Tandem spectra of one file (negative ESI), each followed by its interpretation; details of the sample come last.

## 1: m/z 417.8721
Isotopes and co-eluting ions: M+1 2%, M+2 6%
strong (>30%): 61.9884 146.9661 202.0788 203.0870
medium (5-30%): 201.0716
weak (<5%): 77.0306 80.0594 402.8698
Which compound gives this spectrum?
Probably not a sample metabolite as such: salt cluster ion, N5O15Na3K-. tR 97 s. Energy setting: 40.

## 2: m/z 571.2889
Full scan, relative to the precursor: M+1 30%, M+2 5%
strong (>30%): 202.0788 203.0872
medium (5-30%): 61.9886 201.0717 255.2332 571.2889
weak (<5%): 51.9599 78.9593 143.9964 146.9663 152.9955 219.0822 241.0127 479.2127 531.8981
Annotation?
A weak lead: LPI 16:0, C25H49O12P, [M-H]-. tR 99 s. Energy setting: 40.
Peak formulas, by exact mass: 78.9593 = O3P-; 255.2332 = C16H31O2-; 571.2889 = C25H48O12P- (precursor)

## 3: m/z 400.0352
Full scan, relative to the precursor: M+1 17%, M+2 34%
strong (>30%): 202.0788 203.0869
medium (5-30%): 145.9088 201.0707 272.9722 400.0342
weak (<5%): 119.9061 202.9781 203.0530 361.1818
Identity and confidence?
Tentative formulas, best first: C16H16ClNO7P- 0.20. tR 99 s. Energy setting: 40.

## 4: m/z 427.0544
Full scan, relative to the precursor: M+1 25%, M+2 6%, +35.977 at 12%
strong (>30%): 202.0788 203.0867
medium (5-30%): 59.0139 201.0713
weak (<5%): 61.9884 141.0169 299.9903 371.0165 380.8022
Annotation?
Low-mass fragments fit 59.0139 C2H3O2-. Tentative formulas, best first: C19H15N4O4S2- 0.09. tR 99 s. Energy setting: 40.

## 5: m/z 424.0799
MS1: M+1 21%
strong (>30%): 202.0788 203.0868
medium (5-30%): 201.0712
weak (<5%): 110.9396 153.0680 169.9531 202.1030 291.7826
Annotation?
Tentative formulas, best first: C21H18N3O3S2- 0.09. tR 100 s. Energy setting: 40.

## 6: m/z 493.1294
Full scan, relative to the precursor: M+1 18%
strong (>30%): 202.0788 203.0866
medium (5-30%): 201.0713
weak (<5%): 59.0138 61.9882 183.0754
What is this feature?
Tentative formulas, best first: C22H25N2O9S- 0.10. tR 101 s. Energy setting: 40.

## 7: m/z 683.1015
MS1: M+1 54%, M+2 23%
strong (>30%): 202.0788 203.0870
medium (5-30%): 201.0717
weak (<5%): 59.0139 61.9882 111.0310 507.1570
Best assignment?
Tentative formulas, best first: C22H29N4O17P2- 0.11. tR 109 s. Energy setting: 40.

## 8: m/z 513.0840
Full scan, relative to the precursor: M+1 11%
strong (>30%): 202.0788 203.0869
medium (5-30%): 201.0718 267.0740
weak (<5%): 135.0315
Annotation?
Probably not a sample metabolite as such: copper adduct ion, CuC17H28N3O9S-. tR 119 s. Energy setting: 40.

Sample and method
Mass spectrometer: Thermo Orbitrap Exploris 120
Sample: run type: pooled QC; material: Tumor cells; chromatography: HILIC; Atlantis Premier BEH Z-HILIC Column (2.1 × 100 mm, 1.7 μm)
Study: Metabolic Flux Analysis of Glycolysis and the Pentose Phosphate Pathway Using U-¹³C-Glucose Stable Isotope Tracing in Wild-type and sgTIGAR HT-29 Cl.16E Cells
Repository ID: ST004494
